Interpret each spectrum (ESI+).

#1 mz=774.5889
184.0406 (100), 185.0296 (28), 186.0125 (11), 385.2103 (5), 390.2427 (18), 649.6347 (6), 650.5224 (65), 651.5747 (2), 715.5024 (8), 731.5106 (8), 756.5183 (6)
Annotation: Best ion formula, uncertain: C46H80NO8+. A better scan would help confirm this. Retention time: 19.9 min.

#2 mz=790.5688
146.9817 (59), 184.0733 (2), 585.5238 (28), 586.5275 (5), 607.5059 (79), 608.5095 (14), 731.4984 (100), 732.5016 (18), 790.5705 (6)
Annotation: Ion C44H82NNaO7P+, likely [M+Na]+ of C44H82NO7P; structure open. Class: Glycerophospholipids. Confidence 0.74. Retention time: 19.8 min.
Fragment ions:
- 146.9817 C2H5NaO4P+
- 731.4984 C41H73NaO7P+
- 790.5705 C44H82NNaO7P+ precursor

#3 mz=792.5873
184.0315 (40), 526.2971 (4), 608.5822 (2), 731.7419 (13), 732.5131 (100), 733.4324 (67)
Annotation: Best ion formula, uncertain: C46H83NO7P+. A better scan would help confirm this. Retention time: 19.8 min.

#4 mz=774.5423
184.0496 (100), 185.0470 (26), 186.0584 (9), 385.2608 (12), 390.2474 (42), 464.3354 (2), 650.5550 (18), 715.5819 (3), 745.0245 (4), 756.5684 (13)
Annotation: Best ion formula, uncertain: C45H77NO7P+. A better scan would help confirm this. Confidence 0.77. Retention time: 19.7 min.
Fragment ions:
- 185.0470 C11H7NO2+•
- 385.2608 C24H35NO3+•

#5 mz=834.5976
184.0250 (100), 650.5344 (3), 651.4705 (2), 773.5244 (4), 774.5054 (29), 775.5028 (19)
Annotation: Best ion formula, uncertain: C48H85NO8P+. Retention time: 19.2 min.

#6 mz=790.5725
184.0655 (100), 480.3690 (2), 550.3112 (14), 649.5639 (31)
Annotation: Best ion formula, uncertain: C46H81NO7P+. Confidence 0.78. Retention time: 19.0 min.

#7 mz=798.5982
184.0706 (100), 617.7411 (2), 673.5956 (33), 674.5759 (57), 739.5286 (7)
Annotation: Best ion formula, uncertain: C45H85NO8P+. Retention time: 20.0 min.

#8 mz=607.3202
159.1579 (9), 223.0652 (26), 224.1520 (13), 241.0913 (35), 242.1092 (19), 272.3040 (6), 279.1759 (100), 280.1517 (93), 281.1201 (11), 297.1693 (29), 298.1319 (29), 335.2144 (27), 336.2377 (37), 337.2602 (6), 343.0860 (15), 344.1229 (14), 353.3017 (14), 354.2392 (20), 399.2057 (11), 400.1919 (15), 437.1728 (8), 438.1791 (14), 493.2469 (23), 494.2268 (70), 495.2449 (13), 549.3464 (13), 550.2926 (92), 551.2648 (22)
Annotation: Best ion formula, uncertain: C33H51O6P2+. What was isolated is the M+2 isotope of that ion. Retention time: 20.2 min.

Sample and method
Sample origin: Homo sapiens
Study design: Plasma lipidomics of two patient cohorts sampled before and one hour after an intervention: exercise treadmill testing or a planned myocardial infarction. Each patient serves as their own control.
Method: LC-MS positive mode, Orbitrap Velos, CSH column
Material: plasma
Extract: modified Folch chloroform/methanol
Dataset: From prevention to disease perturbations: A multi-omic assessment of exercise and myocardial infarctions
